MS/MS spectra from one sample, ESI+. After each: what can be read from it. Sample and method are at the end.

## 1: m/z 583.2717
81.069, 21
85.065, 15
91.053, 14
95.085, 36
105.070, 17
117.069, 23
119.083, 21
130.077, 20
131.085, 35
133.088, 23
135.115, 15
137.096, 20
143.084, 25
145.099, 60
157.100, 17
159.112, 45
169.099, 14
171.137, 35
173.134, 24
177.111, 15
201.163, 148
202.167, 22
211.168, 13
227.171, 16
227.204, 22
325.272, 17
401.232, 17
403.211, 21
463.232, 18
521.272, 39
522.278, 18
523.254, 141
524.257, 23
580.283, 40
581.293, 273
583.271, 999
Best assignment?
Fragments with one fitting formula: 159.112 C7H15N2O2+, 157.100 C12H13+, 143.084 C11H11+, 137.096 C9H13O+, 135.115 C10H15+, 131.085 C10H11+, 117.069 C9H9+, 105.070 C8H9+, 95.085 C7H11+, 91.053 C7H7+, 85.065 C5H9O+, 81.069 C6H9+. No formula scored well. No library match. Retention 4.4 min.

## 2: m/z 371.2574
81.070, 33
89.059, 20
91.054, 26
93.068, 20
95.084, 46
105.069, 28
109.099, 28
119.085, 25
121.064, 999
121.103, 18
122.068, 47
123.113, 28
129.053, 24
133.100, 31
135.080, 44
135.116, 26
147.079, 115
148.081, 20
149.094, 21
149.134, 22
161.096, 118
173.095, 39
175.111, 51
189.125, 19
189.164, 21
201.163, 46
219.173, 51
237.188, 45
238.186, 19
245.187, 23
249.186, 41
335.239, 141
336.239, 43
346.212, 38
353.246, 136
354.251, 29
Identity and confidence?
[M+H]+ of C24H34O3; best candidate, uncertain: 3-Oxochola-1,4-dien-24-oic Acid, CC(CCC(=O)O)C1CCC2C3CCC4=CC(=O)C=CC4(C)C3CCC12C. Retention 4.5 min.
Chance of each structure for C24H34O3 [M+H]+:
  0.61 3-Oxochola-1,4-dien-24-oic Acid, CC(CCC(=O)O)C1CCC2C3CCC4=CC(=O)C=CC4(C)C3CCC12C
  0.39 not listed
Peak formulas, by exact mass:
  121.064 C8H9O+
  135.080 C9H11O+
  161.096 C11H13O+
  175.111 C12H15O+ loss of C12H20O2
  201.163 C15H21+ loss of C9H14O3
  219.173 C15H23O+ loss of C9H12O2
  353.246 C24H33O2+ loss of H2O

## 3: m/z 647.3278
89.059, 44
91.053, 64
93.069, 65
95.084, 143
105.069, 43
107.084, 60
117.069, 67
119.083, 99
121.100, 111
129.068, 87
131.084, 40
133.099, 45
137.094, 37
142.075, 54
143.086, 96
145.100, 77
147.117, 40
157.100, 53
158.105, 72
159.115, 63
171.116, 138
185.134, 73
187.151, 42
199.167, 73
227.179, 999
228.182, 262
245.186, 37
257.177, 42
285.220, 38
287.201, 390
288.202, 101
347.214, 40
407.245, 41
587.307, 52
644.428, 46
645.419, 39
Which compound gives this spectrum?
Ion formula probably C31H51O14+. This ion alone may not settle the call. Retention 4.5 min.
Peak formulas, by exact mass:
  89.059 C4H9O2+
  91.053 C7H7+
  93.069 C7H9+
  95.084 C7H11+
  105.069 C8H9+
  117.069 C9H9+
  121.100 C9H13+
  129.068 C10H9+
  143.086 C11H11+
  145.100 C11H13+
  157.100 C12H13+
  171.116 C13H15+
  199.167 C12H23O2+
  227.179 C17H23+
  287.201 C19H27O2+

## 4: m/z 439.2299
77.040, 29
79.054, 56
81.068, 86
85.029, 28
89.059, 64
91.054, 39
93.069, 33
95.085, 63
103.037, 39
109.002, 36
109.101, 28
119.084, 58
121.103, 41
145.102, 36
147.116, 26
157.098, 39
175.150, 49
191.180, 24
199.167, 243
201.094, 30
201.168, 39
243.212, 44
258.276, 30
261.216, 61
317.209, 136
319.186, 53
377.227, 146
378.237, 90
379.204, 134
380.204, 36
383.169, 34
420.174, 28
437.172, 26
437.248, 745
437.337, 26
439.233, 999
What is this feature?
Fragments with one fitting formula: 95.085 C7H11+, 91.054 C7H7+, 89.059 C4H9O2+, 79.054 C6H7+. No formula scored well. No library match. Retention 4.5 min.

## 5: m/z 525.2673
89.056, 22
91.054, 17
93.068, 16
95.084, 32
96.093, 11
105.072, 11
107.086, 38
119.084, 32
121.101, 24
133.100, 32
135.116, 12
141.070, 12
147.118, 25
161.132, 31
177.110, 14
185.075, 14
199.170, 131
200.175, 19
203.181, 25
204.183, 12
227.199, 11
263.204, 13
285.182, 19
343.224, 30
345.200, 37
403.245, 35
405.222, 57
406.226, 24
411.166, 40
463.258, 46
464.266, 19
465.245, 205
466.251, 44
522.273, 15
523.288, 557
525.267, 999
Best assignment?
Ion formula probably C25H42NaO10+. This ion alone may not settle the call. Retention 4.6 min.

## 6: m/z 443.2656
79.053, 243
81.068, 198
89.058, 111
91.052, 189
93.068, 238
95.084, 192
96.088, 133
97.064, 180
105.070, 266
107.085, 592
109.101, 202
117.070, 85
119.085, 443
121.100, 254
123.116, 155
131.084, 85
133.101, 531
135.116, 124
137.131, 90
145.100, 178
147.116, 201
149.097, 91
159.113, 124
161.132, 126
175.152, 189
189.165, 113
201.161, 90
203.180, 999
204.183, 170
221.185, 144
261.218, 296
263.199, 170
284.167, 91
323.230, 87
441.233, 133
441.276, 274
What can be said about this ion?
Ion formula probably C23H39O8+. Retention 4.6 min.
Chance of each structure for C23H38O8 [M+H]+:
  0.11 Cochliobolin E, CC(=O)OCC1C2C(COC3OC(CO)C(O)C(O)C3O)=C(C)C1(C)CCC2C(C)C
  0.89 not listed
Peak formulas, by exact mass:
  79.053 C6H7+
  89.058 C4H9O2+
  95.084 C7H11+
  97.064 C6H9O+
  105.070 C8H9+
  107.085 C8H11+
  109.101 C8H13+
  117.070 C9H9+
  119.085 C9H11+
  121.100 C9H13+
  123.116 C9H15+
  133.101 C10H13+
  135.116 C10H15+
  137.131 C10H17+
  145.100 C11H13+
  147.116 C11H15+
  161.132 C12H17+
  263.199 C17H27O2+ loss of C6H12O6

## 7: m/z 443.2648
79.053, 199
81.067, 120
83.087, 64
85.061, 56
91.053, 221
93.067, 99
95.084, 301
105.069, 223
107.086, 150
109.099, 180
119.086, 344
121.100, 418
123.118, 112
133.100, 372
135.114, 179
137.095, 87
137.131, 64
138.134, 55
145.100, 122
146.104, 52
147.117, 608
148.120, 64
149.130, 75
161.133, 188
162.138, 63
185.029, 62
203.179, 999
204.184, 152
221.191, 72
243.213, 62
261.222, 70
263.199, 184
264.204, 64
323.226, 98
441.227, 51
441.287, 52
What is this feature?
Ion formula probably C23H39O8+. Retention 4.6 min.
Chance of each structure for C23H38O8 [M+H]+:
  0.11 Cochliobolin E, CC(=O)OCC1C2C(COC3OC(CO)C(O)C(O)C3O)=C(C)C1(C)CCC2C(C)C
  0.89 not listed
Peak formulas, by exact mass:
  79.053 C6H7+
  91.053 C7H7+
  95.084 C7H11+
  105.069 C8H9+
  119.086 C9H11+
  121.100 C9H13+
  133.100 C10H13+
  137.095 C9H13O+
  145.100 C11H13+
  185.029 C4H9O8+
  203.179 C15H23+
  263.199 C17H27O2+ loss of C6H12O6

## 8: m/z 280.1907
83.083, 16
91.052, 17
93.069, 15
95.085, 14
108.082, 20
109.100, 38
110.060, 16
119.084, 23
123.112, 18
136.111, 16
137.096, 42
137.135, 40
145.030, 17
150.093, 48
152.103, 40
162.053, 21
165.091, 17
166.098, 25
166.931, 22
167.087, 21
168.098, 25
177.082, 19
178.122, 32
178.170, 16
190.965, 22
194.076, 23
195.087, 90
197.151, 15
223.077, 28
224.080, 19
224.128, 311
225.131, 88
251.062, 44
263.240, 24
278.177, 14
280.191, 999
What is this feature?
Fragments with one fitting formula: 165.091 C10H13O2+, 137.096 C9H13O+, 136.111 C9H14N+, 110.060 C6H8NO+, 109.100 C8H13+. No formula scored well. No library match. Retention 4.7 min.

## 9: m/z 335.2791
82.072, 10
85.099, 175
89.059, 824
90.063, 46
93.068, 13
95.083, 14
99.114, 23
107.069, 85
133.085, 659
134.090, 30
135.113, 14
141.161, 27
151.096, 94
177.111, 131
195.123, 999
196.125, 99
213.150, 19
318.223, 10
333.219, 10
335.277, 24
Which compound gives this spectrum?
[M+H]+ of C18H38O5; a weak lead is 2-[2-[2-(2-decoxyethoxy)ethoxy]ethoxy]ethanol, CCCCCCCCCCOCCOCCOCCOCCO or something close to it. Retention 4.7 min.
Chance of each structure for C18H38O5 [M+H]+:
  0.56 2-[2-[2-(2-decoxyethoxy)ethoxy]ethoxy]ethanol, CCCCCCCCCCOCCOCCOCCOCCO
  0.06 2-[2-[2-[2-(3-methylnonoxy)ethoxy]ethoxy]ethoxy]ethanol, CCCCCCC(C)CCOCCOCCOCCOCCO
  0.03 2-[2-[2-[2-(2-methylnonoxy)ethoxy]ethoxy]ethoxy]ethanol, CCCCCCCC(C)COCCOCCOCCOCCO
  0.35 not listed
Peak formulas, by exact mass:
  107.069 C4H11O3+
  151.096 C6H15O4+ loss of C12H24O
  195.123 C8H19O5+ loss of C10H20
  335.277 precursor

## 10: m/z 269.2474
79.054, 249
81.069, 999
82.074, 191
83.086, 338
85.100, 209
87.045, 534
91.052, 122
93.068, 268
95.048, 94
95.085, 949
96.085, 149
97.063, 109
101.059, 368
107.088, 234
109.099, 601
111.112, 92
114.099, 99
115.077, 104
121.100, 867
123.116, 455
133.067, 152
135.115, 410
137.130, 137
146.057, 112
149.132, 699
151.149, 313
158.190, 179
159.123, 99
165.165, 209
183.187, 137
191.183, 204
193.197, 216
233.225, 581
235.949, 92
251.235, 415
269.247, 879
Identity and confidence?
Ion formula C17H33O2+; adduct and structure open. This scan alone may not settle the call. Retention 4.7 min.

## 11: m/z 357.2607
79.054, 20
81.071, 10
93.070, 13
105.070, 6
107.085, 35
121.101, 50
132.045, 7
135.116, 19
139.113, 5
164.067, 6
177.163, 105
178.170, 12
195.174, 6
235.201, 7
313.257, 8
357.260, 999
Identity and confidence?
[M+Na]+ of C18H38O5; a weak lead is 2-[2-[2-(2-decoxyethoxy)ethoxy]ethoxy]ethanol, CCCCCCCCCCOCCOCCOCCOCCO or something close to it. This ion alone may not settle the call. Retention 4.7 min.
Peak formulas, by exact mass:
  79.054 C6H7+
  107.085 C8H11+
  121.101 C9H13+
  135.116 C10H15+
  177.163 C13H21+ loss of C5H17NaO5
  235.201 C14H28NaO+ loss of C4H10O4
  357.260 precursor

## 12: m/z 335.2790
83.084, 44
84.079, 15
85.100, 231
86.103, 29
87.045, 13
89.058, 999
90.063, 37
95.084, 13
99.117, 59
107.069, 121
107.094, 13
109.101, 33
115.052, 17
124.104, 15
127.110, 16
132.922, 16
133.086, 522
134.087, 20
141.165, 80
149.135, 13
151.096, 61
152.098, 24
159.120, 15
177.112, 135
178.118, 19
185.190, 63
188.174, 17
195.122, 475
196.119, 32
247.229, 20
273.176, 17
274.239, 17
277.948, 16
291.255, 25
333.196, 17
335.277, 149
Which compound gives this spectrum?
[M+H]+ of C18H38O5; a weak lead is 2-[2-[2-(2-decoxyethoxy)ethoxy]ethoxy]ethanol, CCCCCCCCCCOCCOCCOCCOCCO or something close to it. Retention 4.7 min.
Chance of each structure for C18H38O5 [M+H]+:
  0.54 2-[2-[2-(2-decoxyethoxy)ethoxy]ethoxy]ethanol, CCCCCCCCCCOCCOCCOCCOCCO
  0.06 2-[2-[2-[2-(3-methylnonoxy)ethoxy]ethoxy]ethoxy]ethanol, CCCCCCC(C)CCOCCOCCOCCOCCO
  0.03 2-[2-[2-[2-(2-methylnonoxy)ethoxy]ethoxy]ethoxy]ethanol, CCCCCCCC(C)COCCOCCOCCOCCO
  0.37 not listed
Peak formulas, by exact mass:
  83.084 C6H11+
  85.100 C6H13+
  99.117 C7H15+
  107.069 C4H11O3+
  151.096 C6H15O4+ loss of C12H24O
  185.190 C12H25O+ loss of C6H14O4
  195.122 C8H19O5+ loss of C10H20
  335.277 precursor

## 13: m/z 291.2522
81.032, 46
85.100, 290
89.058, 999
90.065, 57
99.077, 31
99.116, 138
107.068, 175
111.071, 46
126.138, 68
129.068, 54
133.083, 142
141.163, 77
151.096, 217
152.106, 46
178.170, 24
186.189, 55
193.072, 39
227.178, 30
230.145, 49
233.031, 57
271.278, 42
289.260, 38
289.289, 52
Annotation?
Ion C16H35O4+, likely [M+H]+ of C16H34O4; structure open. This scan alone may not settle the call. Retention 4.7 min.
Chance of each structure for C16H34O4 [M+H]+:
  0.33 2-[2-(2-decoxyethoxy)ethoxy]ethanol, CCCCCCCCCCOCCOCCOCCO
  0.67 not listed
Peak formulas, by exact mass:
  81.032 C5H5O+
  85.100 C6H13+
  99.116 C7H15+ loss of C9H20O4
  141.163 C10H21+ loss of C6H14O4
  151.096 C6H15O4+ loss of C10H20

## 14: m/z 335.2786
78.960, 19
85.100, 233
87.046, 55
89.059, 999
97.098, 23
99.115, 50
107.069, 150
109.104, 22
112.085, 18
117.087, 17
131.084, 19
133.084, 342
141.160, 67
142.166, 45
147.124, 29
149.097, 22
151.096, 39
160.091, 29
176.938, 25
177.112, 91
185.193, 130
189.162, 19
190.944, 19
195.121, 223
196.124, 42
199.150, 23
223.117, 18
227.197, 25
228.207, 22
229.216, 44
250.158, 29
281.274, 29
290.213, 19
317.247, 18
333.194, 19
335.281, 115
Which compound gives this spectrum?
Ion C18H39O5+, likely [M+H]+ of C18H38O5; structure open. This scan alone may not settle the call. Retention 4.7 min.
Chance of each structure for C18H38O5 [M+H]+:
  0.29 2-[2-[2-(2-decoxyethoxy)ethoxy]ethoxy]ethanol, CCCCCCCCCCOCCOCCOCCOCCO
  0.05 2-[2-[2-[2-(3-methylnonoxy)ethoxy]ethoxy]ethoxy]ethanol, CCCCCCC(C)CCOCCOCCOCCOCCO
  0.04 2-[2-[2-[2-(6-methylnonoxy)ethoxy]ethoxy]ethoxy]ethanol, CCCC(C)CCCCCOCCOCCOCCOCCO
  0.03 2-[2-[2-[2-(4-methylnonoxy)ethoxy]ethoxy]ethoxy]ethanol, CCCCCC(C)CCCOCCOCCOCCOCCO
  0.03 2-[2-[2-[2-(2-methylnonoxy)ethoxy]ethoxy]ethoxy]ethanol, CCCCCCCC(C)COCCOCCOCCOCCO
  0.56 not listed
Peak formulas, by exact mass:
  85.100 C6H13+
  107.069 C4H11O3+
  195.121 C8H19O5+ loss of C10H20
  229.216 C14H29O2+ loss of C4H10O3
  335.281 precursor

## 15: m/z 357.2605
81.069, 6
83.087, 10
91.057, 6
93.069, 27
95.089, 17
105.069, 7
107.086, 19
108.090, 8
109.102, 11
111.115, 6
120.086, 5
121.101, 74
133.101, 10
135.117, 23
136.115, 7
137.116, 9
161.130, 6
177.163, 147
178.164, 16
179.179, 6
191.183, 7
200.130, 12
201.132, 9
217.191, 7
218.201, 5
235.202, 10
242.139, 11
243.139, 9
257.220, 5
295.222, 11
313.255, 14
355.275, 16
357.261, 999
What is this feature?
[M+Na]+ of C18H38O5; a weak lead is 2-[2-[2-(2-decoxyethoxy)ethoxy]ethoxy]ethanol, CCCCCCCCCCOCCOCCOCCOCCO or something close to it. This ion alone may not settle the call. Retention 4.7 min.
Peak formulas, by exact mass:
  81.069 C6H9+
  93.069 C7H9+
  105.069 C8H9+
  121.101 C9H13+
  133.101 C10H13+
  135.117 C10H15+
  177.163 C13H21+ loss of C5H17NaO5
  235.202 C14H28NaO+ loss of C4H10O4
  295.222 C16H32NaO3+ loss of C2H6O2
  357.261 precursor

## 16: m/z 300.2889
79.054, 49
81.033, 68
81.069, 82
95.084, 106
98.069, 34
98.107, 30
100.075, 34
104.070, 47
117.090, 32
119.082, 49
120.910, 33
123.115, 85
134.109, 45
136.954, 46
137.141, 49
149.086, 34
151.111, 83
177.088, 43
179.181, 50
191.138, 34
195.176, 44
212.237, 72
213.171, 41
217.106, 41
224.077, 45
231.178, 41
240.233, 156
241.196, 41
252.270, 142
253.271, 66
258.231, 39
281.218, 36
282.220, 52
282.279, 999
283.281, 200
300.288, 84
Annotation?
Ion C18H38NO2+, likely [M+H]+ of C18H37NO2; structure open. Retention 4.8 min.
Peak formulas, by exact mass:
  79.054 C6H7+
  81.033 C5H5O+
  81.069 C6H9+
  95.084 C7H11+
  104.070 C4H10NO2+ loss of C14H28
  123.115 C9H15+ loss of C9H23NO2
  151.111 C10H15O+ loss of C8H23NO
  212.237 C14H30N+ loss of C4H8O2
  282.279 C18H36NO+ loss of H2O
  300.288 precursor

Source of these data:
Species: Homo sapiens
MS platform: maXis
Study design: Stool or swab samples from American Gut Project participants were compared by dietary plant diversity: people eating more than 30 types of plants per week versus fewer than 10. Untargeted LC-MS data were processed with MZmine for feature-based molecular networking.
Method: maXis QTOF LC-MS
Study: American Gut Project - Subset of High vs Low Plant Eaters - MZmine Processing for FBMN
